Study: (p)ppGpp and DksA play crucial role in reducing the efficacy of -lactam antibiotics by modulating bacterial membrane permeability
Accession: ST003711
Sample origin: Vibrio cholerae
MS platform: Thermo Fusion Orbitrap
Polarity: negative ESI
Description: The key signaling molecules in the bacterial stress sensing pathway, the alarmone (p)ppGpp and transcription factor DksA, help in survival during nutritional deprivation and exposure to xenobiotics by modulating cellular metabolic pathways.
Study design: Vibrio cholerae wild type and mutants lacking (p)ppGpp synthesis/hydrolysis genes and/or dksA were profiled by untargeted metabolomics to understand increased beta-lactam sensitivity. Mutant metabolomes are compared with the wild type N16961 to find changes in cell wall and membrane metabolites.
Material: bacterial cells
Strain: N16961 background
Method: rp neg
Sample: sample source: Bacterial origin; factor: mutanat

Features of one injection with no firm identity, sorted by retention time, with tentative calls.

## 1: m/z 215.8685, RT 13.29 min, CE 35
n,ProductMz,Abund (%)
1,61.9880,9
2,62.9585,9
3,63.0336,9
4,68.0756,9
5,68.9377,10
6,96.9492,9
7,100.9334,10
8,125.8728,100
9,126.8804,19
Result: Reads as inorganic or metal-containing ion. (p = 0.80)

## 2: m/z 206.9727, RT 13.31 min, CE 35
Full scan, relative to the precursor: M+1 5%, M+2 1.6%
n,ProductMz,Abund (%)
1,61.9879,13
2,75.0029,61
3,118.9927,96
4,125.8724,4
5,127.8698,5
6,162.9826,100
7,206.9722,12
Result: Reads as inorganic or metal-containing ion. (p = 0.80)

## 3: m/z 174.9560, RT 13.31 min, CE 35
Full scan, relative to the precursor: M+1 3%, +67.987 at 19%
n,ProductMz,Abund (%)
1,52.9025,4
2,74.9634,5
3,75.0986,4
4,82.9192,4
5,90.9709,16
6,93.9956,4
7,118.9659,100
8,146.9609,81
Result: Probably not a sample metabolite as such: calcium adduct ion, CaC3H3O6-. (p = 0.89)

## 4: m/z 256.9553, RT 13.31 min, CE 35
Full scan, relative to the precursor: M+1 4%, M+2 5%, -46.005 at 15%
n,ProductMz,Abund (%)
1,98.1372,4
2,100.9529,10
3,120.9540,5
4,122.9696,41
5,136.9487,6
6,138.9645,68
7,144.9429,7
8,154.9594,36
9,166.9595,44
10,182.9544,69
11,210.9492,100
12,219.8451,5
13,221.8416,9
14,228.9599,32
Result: Reads as inorganic or metal-containing ion. (p = 0.80)

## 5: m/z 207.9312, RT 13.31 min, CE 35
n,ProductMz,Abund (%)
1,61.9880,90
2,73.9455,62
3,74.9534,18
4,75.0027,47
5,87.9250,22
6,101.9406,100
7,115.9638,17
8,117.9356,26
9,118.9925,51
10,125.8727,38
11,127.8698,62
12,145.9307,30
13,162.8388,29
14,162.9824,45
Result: Reads as inorganic or metal-containing ion. (p = 0.80) The spectrum may be mixed.

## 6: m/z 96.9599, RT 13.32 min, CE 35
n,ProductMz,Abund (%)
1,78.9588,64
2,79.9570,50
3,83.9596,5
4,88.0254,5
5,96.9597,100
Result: Reads as inorganic or metal-containing ion. This scan alone may not settle the call. (p = 0.78)

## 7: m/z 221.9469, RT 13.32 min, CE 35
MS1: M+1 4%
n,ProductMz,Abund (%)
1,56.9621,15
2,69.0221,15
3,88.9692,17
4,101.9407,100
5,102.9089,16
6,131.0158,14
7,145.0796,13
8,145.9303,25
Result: Reads as metal adduct ion. (p = 0.60)

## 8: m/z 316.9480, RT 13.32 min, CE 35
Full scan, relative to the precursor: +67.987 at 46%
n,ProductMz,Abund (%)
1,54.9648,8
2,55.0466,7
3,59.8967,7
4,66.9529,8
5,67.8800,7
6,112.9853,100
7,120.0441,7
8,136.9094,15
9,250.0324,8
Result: Reads as inorganic or metal-containing ion. (p = 0.65)

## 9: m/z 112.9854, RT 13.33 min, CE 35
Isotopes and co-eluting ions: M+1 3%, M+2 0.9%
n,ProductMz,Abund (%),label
1,68.9954,100,CF3-
2,84.9902,4,CF3O-
Result: [M-H]- of C2HF3O2, probably Trifluoroacetic acid, O=C(O)C(F)(F)F. Class: Carboxylic acids and derivatives. This scan alone may not settle the call. (p = 0.76).
Candidates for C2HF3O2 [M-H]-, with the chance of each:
  Trifluoroacetic acid, O=C(O)C(F)(F)F 76%
  none of these 24%

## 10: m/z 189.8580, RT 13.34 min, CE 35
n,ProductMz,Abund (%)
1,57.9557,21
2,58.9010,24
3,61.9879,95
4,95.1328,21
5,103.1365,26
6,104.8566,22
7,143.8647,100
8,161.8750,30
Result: Reads as inorganic or metal-containing ion. This scan alone may not settle the call. (p = 0.78)

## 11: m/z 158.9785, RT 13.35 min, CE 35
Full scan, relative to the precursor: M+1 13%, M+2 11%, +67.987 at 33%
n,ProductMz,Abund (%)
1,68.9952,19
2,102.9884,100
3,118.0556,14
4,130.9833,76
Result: Probably not a sample metabolite as such: magnesium adduct ion, MgC3H3O6-. This scan alone may not settle the call. (p = 0.84)

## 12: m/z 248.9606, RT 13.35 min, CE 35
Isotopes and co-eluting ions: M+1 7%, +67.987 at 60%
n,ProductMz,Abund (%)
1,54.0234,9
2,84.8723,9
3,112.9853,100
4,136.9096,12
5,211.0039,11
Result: Reads as inorganic or metal-containing ion. (p = 0.65)

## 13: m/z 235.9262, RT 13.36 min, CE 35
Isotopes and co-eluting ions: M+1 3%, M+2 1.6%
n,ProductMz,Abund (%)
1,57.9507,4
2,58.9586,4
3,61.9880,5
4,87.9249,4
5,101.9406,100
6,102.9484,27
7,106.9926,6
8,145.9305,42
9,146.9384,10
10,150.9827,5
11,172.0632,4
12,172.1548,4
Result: Reads as inorganic or metal-containing ion. (p = 0.80)

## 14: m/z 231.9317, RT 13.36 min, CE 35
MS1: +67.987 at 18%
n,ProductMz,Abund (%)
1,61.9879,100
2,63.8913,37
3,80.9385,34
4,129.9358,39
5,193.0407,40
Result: Reads as inorganic or metal-containing ion. (p = 0.65)

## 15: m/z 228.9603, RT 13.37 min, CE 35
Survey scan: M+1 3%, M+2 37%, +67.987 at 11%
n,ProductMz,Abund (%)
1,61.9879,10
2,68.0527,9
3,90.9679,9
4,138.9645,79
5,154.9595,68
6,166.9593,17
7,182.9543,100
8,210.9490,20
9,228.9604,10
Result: Reads as inorganic or metal-containing ion. (p = 0.80)
